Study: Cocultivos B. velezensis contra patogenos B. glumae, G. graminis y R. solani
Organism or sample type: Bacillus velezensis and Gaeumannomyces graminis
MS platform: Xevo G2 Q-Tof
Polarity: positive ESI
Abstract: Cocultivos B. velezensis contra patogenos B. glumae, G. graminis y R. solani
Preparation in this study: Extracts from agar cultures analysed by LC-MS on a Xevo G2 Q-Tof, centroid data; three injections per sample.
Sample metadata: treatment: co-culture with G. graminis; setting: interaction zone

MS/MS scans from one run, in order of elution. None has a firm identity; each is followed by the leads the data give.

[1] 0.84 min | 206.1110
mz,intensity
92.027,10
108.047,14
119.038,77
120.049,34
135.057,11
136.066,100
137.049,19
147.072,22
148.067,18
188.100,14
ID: Losses from the precursor: H2O to 188.100. No confident formula. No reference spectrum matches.

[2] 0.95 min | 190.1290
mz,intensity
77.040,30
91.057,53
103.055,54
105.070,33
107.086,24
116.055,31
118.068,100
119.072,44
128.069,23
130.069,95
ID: No confident formula. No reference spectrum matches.

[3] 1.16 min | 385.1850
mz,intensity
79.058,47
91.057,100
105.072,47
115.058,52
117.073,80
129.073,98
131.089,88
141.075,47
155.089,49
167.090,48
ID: No confident formula. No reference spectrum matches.

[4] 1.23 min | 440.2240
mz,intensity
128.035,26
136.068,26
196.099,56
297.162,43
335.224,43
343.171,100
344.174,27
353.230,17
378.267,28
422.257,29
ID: By mass alone: 128.035 C5H6NO3+. No confident formula. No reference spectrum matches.

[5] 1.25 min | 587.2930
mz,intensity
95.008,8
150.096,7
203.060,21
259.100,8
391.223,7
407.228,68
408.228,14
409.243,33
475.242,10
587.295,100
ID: Losses from the precursor: C6H12O6 to 407.228. No confident formula. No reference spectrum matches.

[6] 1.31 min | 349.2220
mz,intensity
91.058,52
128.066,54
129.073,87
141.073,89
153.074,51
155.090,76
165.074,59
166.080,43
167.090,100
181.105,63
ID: Candidate ion formulas, none certain: C21H33O2S+ (score 0.25, explains 70%). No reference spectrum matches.

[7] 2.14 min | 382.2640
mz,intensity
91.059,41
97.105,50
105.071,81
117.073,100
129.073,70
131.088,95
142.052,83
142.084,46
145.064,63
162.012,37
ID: By mass alone: 142.052 C6H8NO3+, 105.071 C8H9+. No confident formula. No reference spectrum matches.

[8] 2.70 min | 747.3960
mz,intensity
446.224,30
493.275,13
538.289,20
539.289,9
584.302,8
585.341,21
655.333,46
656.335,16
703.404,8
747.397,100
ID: Losses from the precursor: CO2 to 703.404, C6H10O5 to 585.341. No confident formula. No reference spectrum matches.

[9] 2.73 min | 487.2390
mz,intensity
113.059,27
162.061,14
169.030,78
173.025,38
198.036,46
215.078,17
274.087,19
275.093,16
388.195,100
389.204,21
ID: No confident formula. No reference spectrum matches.

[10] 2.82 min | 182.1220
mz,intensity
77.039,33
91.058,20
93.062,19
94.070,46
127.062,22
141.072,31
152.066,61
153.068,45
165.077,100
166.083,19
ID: Losses from the precursor: C3H9NO2 to 91.058. No confident formula. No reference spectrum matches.

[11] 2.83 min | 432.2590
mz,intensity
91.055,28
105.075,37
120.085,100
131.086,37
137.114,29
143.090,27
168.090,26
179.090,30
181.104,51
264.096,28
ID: By mass alone: 131.086 C10H11+, 91.055 C7H7+. Commonly read as 91.055 (benzyl or tropylium), though other structures fit. No confident formula. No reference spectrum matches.

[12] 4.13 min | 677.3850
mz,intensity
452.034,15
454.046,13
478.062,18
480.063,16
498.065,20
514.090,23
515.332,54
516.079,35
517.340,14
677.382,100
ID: Losses from the precursor: C6H10O5 to 515.332. No confident formula. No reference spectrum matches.

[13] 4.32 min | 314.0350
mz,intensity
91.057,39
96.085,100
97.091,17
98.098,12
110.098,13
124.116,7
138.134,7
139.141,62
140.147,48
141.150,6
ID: By mass alone: 110.098 C7H12N+. No confident formula. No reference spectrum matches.

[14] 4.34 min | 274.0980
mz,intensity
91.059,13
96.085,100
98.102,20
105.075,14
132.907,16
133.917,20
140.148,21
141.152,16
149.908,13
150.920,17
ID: No confident formula. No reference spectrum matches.

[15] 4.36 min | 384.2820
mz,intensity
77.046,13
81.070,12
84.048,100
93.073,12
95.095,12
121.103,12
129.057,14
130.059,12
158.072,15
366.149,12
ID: By mass alone: 158.072 C9H8N3+. No confident formula. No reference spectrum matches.

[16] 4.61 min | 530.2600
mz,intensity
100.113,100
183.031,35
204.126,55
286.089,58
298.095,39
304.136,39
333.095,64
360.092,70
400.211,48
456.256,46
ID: By mass alone: 100.113 C6H14N+. No confident formula. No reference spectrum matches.

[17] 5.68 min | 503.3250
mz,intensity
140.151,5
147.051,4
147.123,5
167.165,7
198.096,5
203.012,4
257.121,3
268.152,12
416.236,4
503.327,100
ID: No confident formula. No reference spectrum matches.

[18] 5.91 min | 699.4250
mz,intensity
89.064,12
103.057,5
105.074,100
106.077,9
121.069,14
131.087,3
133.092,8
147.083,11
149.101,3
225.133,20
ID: No confident formula. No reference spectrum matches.

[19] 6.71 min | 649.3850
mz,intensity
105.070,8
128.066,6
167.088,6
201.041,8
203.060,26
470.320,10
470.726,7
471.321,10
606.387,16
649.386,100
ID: By mass alone: 105.070 C8H9+. No confident formula. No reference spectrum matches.

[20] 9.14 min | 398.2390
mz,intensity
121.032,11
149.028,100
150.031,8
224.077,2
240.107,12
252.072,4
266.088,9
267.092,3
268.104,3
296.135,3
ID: Candidate ion formulas, none certain: C21H36NO4S+ (score 0.62, explains 58%). The first would be C21H35NO4S as [M+H]+. Assuming C21H36NO4S+: fragments: 240.107 C12H18NO2S+, 149.028 C5H9O3S+, 121.032 C4H9O2S+. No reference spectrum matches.

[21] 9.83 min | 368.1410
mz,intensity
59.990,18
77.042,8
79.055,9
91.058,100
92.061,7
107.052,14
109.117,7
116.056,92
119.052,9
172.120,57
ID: By mass alone: 172.120 C6H14N5O+, 79.055 C6H7+. No confident formula. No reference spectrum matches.

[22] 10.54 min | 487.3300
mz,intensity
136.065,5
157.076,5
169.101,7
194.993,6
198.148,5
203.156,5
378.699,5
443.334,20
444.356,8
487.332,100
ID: By mass alone: 157.076 C10H9N2+. No confident formula. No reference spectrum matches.

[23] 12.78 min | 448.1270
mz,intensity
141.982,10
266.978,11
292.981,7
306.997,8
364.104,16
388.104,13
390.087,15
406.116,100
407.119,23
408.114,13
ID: Losses from the precursor: C2H2O to 406.116, C2H4O2 to 388.104. No confident formula. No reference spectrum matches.

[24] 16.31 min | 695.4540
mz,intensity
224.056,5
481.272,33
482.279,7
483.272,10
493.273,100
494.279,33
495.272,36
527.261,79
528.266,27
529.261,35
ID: Candidate ion formulas, none certain: C37H63N2O10+ (score 0.12, explains 82%). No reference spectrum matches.
